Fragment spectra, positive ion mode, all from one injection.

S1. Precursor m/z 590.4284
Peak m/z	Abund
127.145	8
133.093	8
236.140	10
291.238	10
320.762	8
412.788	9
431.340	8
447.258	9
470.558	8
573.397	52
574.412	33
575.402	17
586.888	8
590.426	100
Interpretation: Ion formula C31H60NO9+; adduct and structure open. This scan alone may not settle the call. RT 6.4 min.

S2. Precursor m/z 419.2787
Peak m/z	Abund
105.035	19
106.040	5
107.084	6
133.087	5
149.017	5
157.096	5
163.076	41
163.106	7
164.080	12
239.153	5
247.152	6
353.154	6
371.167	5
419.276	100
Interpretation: Best ion formula, uncertain: C23H40NaO5+. This ion alone may not settle the call. RT 6.5 min.

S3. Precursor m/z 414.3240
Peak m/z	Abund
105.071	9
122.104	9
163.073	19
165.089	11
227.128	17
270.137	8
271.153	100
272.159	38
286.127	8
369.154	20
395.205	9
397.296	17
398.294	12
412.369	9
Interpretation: C23H44NO5+; most likely C23H40O5 as [M+NH4]+. No structure assigned. This scan alone may not settle the call. RT 6.5 min.
Possible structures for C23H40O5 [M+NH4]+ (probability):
- CCCCCCC(C)(C)c1ccc(OCCOCCOCCOCCO)cc1, p=0.39
- nonoxynol 4, CCCCCCCCCc1ccc(OCCOCCOCCOCCO)cc1, p=0.09
- not listed, p=0.52
Peaks:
- m/z 105.071 C8H9+
- m/z 163.073 C10H11O2+
- m/z 165.089 C10H13O2+
- m/z 227.128 C12H19O4+
- m/z 271.153 C14H23O5+
- m/z 397.296 C23H41O5+

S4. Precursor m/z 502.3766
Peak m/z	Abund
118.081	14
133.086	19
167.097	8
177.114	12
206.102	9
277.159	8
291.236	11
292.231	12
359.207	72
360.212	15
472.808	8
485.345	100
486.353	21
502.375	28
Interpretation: C27H52NO7+; most likely C27H48O7 as [M+NH4]+. No structure assigned. This scan alone may not settle the call. RT 6.5 min.
Possible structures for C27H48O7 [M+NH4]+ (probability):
- CCCCCCC(C)(C)c1ccc(OCCOCCOCCOCCOCCOCCO)cc1, p=0.13
- CCCCCCCCCc1ccc(OCCOCCOCCOCCOCCOCCO)cc1, p=0.03
- not listed, p=0.84
Peaks:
- m/z 206.102 C8H16NO5+
- m/z 359.207 C18H31O7+
- m/z 485.345 C27H49O7+
- m/z 502.375 C27H52NO7+ (precursor)

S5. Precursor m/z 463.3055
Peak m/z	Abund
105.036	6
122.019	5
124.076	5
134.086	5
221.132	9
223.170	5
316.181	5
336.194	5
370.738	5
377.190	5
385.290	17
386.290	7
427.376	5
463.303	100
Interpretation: Best ion formula, uncertain: C25H44NaO6+. This ion alone may not settle the call. RT 6.5 min.

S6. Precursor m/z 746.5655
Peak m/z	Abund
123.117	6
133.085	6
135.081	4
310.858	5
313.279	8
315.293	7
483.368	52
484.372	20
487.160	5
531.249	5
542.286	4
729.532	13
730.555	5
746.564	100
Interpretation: Best ion formula, uncertain: C37H80NO13+. This scan alone may not settle the call. RT 6.5 min.

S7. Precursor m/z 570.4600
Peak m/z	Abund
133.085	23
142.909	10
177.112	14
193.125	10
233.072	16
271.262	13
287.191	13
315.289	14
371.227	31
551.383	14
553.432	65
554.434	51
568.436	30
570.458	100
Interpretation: Best ion formula, uncertain: C29H64NO9+. This scan alone may not settle the call. RT 6.5 min.

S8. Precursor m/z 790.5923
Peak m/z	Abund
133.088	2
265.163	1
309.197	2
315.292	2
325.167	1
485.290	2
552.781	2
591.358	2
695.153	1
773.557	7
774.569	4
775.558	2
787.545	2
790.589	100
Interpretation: Best ion formula, uncertain: C39H84NO14+. This scan alone may not settle the call. RT 6.6 min.

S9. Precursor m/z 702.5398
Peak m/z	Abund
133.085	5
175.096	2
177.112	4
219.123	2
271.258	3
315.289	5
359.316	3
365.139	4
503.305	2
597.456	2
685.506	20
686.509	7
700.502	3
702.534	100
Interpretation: C35H76NO12+; most likely C35H72O12 as [M+NH4]+. No structure assigned. Class: Organooxygen compounds. This scan alone may not settle the call. RT 6.6 min.
Possible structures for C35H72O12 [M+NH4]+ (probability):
- CCCCCCCCCCCCCOCCOCCOCCOCCOCCOCCOCCOCCOCCOCCOCCO, p=0.24
- CC(C)CCCCCCCCCCOCCOCCOCCOCCOCCOCCOCCOCCOCCOCCOCCO, p=0.05
- not listed, p=0.71
Peaks:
- m/z 133.085 C6H13O3+
- m/z 175.096 C8H15O4+
- m/z 177.112 C8H17O4+
- m/z 219.123 C10H19O5+
- m/z 315.289 C19H39O3+
- m/z 503.305 C22H47O12+
- m/z 597.456 C31H65O10+
- m/z 685.506 C35H73O12+
- m/z 702.534 C35H76NO12+ (precursor)

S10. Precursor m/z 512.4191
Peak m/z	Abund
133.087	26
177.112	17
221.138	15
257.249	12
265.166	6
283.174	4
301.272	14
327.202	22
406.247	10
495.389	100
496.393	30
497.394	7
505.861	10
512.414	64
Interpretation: Tentatively Dodecylheptaglycol, CCCCCCCCCCCCOCCOCCOCCOCCOCCOCCOCCO or a related isomer (C26H54O8, [M+NH4]+). Class: Organooxygen compounds. RT 6.6 min.
Possible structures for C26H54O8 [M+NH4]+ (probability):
- Dodecylheptaglycol, CCCCCCCCCCCCOCCOCCOCCOCCOCCOCCOCCO, p=0.42
- not listed, p=0.58
Peaks:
- m/z 133.087 C6H13O3+
- m/z 177.112 C8H17O4+
- m/z 221.138 C10H21O5+
- m/z 257.249 C16H33O2+
- m/z 327.202 C14H31O8+
- m/z 495.389 C26H55O8+

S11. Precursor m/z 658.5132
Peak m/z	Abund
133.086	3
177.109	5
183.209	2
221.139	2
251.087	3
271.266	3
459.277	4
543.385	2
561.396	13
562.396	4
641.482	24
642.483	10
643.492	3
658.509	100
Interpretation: Best ion formula, uncertain: C33H72NO11+. This scan alone may not settle the call. RT 6.6 min.

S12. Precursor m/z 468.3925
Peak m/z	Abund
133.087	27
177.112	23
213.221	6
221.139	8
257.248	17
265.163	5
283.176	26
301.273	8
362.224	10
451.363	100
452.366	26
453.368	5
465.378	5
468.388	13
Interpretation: Tentatively Hexaethylene glycol monododecyl ether, CCCCCCCCCCCCOCCOCCOCCOCCOCCOCCO or a related isomer (C24H50O7, [M+NH4]+). Class: Organooxygen compounds. RT 6.7 min.
Possible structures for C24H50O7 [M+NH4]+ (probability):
- Hexaethylene glycol monododecyl ether, CCCCCCCCCCCCOCCOCCOCCOCCOCCOCCO, p=0.68
- not listed, p=0.32
Peaks:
- m/z 213.221 C14H29O+
- m/z 257.248 C16H33O2+
- m/z 283.176 C12H27O7+
- m/z 451.363 C24H51O7+

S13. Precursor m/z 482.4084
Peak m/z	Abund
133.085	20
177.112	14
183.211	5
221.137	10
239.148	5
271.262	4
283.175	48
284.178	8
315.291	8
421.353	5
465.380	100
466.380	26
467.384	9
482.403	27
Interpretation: C25H56NO7+; most likely C25H52O7 as [M+NH4]+. No structure assigned. Class: Organooxygen compounds. RT 6.7 min.
Possible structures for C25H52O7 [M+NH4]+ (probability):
- CCCCCCCCCCCCCOCCOCCOCCOCCOCCOCCO, p=0.33
- CC(C)CCCCCCCCCCOCCOCCOCCOCCOCCOCCO, p=0.15
- not listed, p=0.52
Peaks:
- m/z 183.211 C13H27+
- m/z 239.148 C10H23O6+
- m/z 283.175 C12H27O7+
- m/z 421.353 C23H49O6+
- m/z 465.380 C25H53O7+
- m/z 482.403 C25H56NO7+ (precursor)

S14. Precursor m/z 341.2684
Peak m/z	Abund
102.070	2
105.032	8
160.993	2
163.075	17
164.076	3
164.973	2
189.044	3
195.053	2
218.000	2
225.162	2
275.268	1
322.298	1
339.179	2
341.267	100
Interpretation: Best ion formula, uncertain: C20H37O4+. This ion alone may not settle the call. RT 6.7 min.
Peaks:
- m/z 105.032 C7H5O+
- m/z 163.075 C10H11O2+
- m/z 225.162 C17H21+
- m/z 341.267 C20H37O4+ (precursor)

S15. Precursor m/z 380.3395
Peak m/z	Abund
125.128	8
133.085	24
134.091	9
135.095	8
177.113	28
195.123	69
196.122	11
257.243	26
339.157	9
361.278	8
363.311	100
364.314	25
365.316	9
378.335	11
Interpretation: Tentatively 3,6,9,12-Tetraoxatetracosan-1-ol, CCCCCCCCCCCCOCCOCCOCCOCCO or a related isomer (C20H42O5, [M+NH4]+). RT 6.7 min.
Possible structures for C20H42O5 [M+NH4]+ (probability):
- 3,6,9,12-Tetraoxatetracosan-1-ol, CCCCCCCCCCCCOCCOCCOCCOCCO, p=0.60
- not listed, p=0.40
Peaks:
- m/z 195.123 C8H19O5+
- m/z 363.311 C20H43O5+

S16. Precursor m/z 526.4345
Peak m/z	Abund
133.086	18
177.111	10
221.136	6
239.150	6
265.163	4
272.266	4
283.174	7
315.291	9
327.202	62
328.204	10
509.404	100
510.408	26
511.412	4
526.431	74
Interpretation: C27H60NO8+; most likely C27H56O8 as [M+NH4]+. No structure assigned. Class: Organooxygen compounds. RT 6.7 min.
Possible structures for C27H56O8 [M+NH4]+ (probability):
- CCCCCCCCCCCCCOCCOCCOCCOCCOCCOCCOCCO, p=0.23
- CC(C)CCCCCCCCCCOCCOCCOCCOCCOCCOCCOCCO, p=0.16
- not listed, p=0.61
Peaks:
- m/z 239.150 C10H23O6+
- m/z 265.163 C12H25O6+
- m/z 283.174 C12H27O7+
- m/z 327.202 C14H31O8+
- m/z 509.404 C27H57O8+
- m/z 526.431 C27H60NO8+ (precursor)

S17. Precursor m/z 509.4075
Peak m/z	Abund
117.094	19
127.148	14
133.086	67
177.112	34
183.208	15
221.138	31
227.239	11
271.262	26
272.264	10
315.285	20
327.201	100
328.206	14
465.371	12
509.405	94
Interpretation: Best ion formula, uncertain: C27H57O8+. RT 6.8 min.
Possible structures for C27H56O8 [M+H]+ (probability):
- CCCCCCCC(CCCCC)OCCOCCOCCOCCOCCOCCOCCO, p=0.04
- CCCCCCCCCCCCCOCCOCCOCCOCCOCCOCCOCCO, p=0.04
- CC(C)CCCCCCCCCCOCCOCCOCCOCCOCCOCCOCCO, p=0.04
- CCCCCCCCC(CCCC)OCCOCCOCCOCCOCCOCCOCCO, p=0.03
- not listed, p=0.85
Peaks:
- m/z 127.148 C9H19+
- m/z 183.208 C13H27+
- m/z 271.262 C17H35O2+
- m/z 315.285 C19H39O3+
- m/z 327.201 C14H31O8+
- m/z 465.371 C25H53O7+
- m/z 509.405 C27H57O8+ (precursor)

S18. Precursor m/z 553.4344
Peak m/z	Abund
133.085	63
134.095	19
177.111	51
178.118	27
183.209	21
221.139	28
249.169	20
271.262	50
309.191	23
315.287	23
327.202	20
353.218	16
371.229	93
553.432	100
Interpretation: Best ion formula, uncertain: C29H61O9+. This scan alone may not settle the call. RT 6.8 min.
Peaks:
- m/z 133.085 C6H13O3+
- m/z 177.111 C8H17O4+
- m/z 183.209 C13H27+
- m/z 221.139 C10H21O5+
- m/z 249.169 C12H25O5+
- m/z 271.262 C17H35O2+
- m/z 309.191 C14H29O7+
- m/z 315.287 C19H39O3+
- m/z 327.202 C14H31O8+
- m/z 353.218 C16H33O8+
- m/z 371.229 C16H35O9+
- m/z 553.432 C29H61O9+ (precursor)

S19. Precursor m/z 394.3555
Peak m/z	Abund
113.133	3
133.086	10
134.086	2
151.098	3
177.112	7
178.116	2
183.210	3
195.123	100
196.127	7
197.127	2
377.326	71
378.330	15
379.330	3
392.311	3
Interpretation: C21H48NO5+; most likely C21H44O5 as [M+NH4]+. No structure assigned. RT 6.8 min.
Possible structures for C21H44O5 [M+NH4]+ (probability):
- 2-[2-[2-(2-tridecoxyethoxy)ethoxy]ethoxy]ethanol, CCCCCCCCCCCCCOCCOCCOCCOCCO, p=0.10
- not listed, p=0.90
Peaks:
- m/z 195.123 C8H19O5+
- m/z 377.326 C21H45O5+

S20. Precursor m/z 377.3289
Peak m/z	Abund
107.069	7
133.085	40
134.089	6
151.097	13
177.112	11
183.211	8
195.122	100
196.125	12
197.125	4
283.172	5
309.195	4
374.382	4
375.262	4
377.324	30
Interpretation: Tentatively 2-[2-[2-(2-tridecoxyethoxy)ethoxy]ethoxy]ethanol, CCCCCCCCCCCCCOCCOCCOCCOCCO or a related isomer (C21H44O5, [M+H]+). Class: Organooxygen compounds. RT 6.8 min.
Possible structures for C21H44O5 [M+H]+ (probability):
- 2-[2-[2-(2-tridecoxyethoxy)ethoxy]ethoxy]ethanol, CCCCCCCCCCCCCOCCOCCOCCOCCO, p=0.52
- not listed, p=0.48
Peaks:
- m/z 107.069 C4H11O3+
- m/z 151.097 C6H15O4+
- m/z 183.211 C13H27+
- m/z 195.122 C8H19O5+
- m/z 377.324 C21H45O5+ (precursor)

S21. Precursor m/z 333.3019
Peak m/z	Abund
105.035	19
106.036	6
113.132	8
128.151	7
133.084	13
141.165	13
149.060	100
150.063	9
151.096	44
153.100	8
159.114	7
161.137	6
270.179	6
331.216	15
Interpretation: C19H41O4+; most likely C19H40O4 as [M+H]+. No structure assigned. RT 6.8 min.

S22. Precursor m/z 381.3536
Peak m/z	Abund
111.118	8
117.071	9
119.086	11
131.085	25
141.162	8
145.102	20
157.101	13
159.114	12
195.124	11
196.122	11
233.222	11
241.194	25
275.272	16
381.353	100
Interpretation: Best ion formula, uncertain: C28H45+. This scan alone may not settle the call. RT 6.9 min.

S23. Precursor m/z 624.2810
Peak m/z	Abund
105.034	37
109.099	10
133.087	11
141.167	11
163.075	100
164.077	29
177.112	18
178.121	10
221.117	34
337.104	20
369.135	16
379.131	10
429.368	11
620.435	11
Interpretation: C34H42NO10+; most likely C34H38O10 as [M+NH4]+. No structure assigned. Class: Benzene and substituted derivatives. This scan alone may not settle the call. RT 7.0 min.
Peaks:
- m/z 105.034 C7H5O+
- m/z 109.099 C8H13+
- m/z 163.075 C10H11O2+
- m/z 178.121 C11H16NO+
- m/z 221.117 C13H17O3+
- m/z 337.104 C20H17O5+

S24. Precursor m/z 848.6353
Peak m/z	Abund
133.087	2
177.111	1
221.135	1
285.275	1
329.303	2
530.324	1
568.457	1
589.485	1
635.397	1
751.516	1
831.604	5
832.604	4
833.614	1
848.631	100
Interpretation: Ion formula C42H90NO15+; adduct and structure open. Class: Organooxygen compounds. This scan alone may not settle the call. RT 7.2 min.
Peaks:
- m/z 177.111 C8H17O4+
- m/z 221.135 C10H21O5+
- m/z 285.275 C18H37O2+
- m/z 329.303 C20H41O3+
- m/z 831.604 C42H87O15+
- m/z 832.604 C41H86NO15+
- m/z 848.631 C42H90NO15+ (precursor)

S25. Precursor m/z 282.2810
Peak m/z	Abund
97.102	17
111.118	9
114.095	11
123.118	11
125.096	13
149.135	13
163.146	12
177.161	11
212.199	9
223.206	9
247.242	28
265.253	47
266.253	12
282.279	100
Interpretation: Likely the lipid FA 18:1 amide (C18H35NO, [M+H]+). RT 7.2 min.
Peaks:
- m/z 97.102 C7H13+
- m/z 123.118 C9H15+
- m/z 125.096 C8H13O+
- m/z 212.199 C13H26NO+
- m/z 223.206 C15H27O+
- m/z 247.242 C18H31+
- m/z 265.253 C18H33O+
- m/z 282.279 C18H36NO+ (precursor)

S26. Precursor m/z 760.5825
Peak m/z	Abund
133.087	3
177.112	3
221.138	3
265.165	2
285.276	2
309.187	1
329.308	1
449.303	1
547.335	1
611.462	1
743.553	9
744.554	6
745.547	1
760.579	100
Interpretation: Best ion formula, uncertain: C38H82NO13+. This scan alone may not settle the call. RT 7.2 min.
Possible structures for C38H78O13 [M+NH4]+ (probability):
- CCCCCCCCCCCCCCOCCOCCOCCOCCOCCOCCOCCOCCOCCOCCOCCOCCO, p=0.33
- not listed, p=0.67
Peaks:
- m/z 133.087 C6H13O3+
- m/z 177.112 C8H17O4+
- m/z 221.138 C10H21O5+
- m/z 285.276 C18H37O2+
- m/z 309.187 C14H29O7+
- m/z 547.335 C24H51O13+
- m/z 611.462 C32H67O10+
- m/z 743.553 C38H79O13+
- m/z 760.579 C38H82NO13+ (precursor)

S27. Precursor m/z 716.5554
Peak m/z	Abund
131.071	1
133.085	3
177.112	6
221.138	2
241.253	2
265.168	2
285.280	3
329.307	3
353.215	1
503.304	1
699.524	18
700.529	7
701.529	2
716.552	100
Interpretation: Best ion formula, uncertain: C36H78NO12+. This scan alone may not settle the call. RT 7.2 min.
Possible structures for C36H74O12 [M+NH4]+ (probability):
- CCCCCCCCCCCCCCOCCOCCOCCOCCOCCOCCOCCOCCOCCOCCOCCO, p=0.24
- not listed, p=0.76
Peaks:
- m/z 131.071 C6H11O3+
- m/z 133.085 C6H13O3+
- m/z 177.112 C8H17O4+
- m/z 221.138 C10H21O5+
- m/z 241.253 C16H33O+
- m/z 285.280 C18H37O2+
- m/z 353.215 C16H33O8+
- m/z 503.304 C22H47O12+
- m/z 699.524 C36H75O12+
- m/z 716.552 C36H78NO12+ (precursor)

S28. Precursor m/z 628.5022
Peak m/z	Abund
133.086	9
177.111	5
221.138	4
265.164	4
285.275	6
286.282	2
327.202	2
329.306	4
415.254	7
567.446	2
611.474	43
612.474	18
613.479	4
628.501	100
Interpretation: Tentatively CCCCCCCCCCCCCCOCCOCCOCCOCCOCCOCCOCCOCCOCCO or a related isomer (C32H66O10, [M+NH4]+). Class: Organooxygen compounds. RT 7.3 min.
Possible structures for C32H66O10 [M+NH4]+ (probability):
- CCCCCCCCCCCCCCOCCOCCOCCOCCOCCOCCOCCOCCOCCO, p=0.50
- not listed, p=0.50
Peaks:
- m/z 133.086 C6H13O3+
- m/z 177.111 C8H17O4+
- m/z 221.138 C10H21O5+
- m/z 265.164 C12H25O6+
- m/z 285.275 C18H37O2+
- m/z 327.202 C14H31O8+
- m/z 415.254 C18H39O10+
- m/z 567.446 C30H63O9+
- m/z 611.474 C32H67O10+
- m/z 628.501 C32H70NO10+ (precursor)

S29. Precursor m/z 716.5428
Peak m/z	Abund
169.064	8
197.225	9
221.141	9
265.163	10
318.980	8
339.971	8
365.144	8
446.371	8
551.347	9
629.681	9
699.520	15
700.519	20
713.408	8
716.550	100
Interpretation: Best ion formula, uncertain: C36H78NO12+. This scan alone may not settle the call. RT 7.3 min.

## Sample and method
Organism or sample type: Homo sapiens
Acquired on: maXis
Material: skin swab
Data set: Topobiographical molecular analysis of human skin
